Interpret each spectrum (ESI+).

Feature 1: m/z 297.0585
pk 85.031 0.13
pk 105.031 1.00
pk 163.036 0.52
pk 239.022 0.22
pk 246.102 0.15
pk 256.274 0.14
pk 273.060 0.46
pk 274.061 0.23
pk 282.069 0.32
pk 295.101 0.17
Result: Ion formula probably C13H13O8+. This scan alone may not settle the call. Some main peaks are unassigned, so the spectrum may be mixed. RT = 97 s

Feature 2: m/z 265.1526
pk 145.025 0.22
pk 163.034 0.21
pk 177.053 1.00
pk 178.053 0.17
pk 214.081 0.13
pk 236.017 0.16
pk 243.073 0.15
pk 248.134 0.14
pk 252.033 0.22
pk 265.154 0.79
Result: The ion is C14H21N2O3+. This scan alone may not settle the call. Some main peaks are unassigned, so the spectrum may be mixed. RT = 94 s

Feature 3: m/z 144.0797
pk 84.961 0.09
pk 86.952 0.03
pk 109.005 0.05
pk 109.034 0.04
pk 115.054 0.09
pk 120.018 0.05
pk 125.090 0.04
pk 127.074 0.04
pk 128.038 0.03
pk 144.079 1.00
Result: Ion formula probably C10H10N+. This scan alone may not settle the call. RT = 98 s

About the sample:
Organism or sample type: Citrus sinensis
Acquired on: maXis 4G
Preparation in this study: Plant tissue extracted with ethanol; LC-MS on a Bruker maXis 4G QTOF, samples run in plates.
Strain: Temple
Material: Leaf
Hlb disease rating: 3
Genotype: rootstock: Cleopatra Mandarin
Project: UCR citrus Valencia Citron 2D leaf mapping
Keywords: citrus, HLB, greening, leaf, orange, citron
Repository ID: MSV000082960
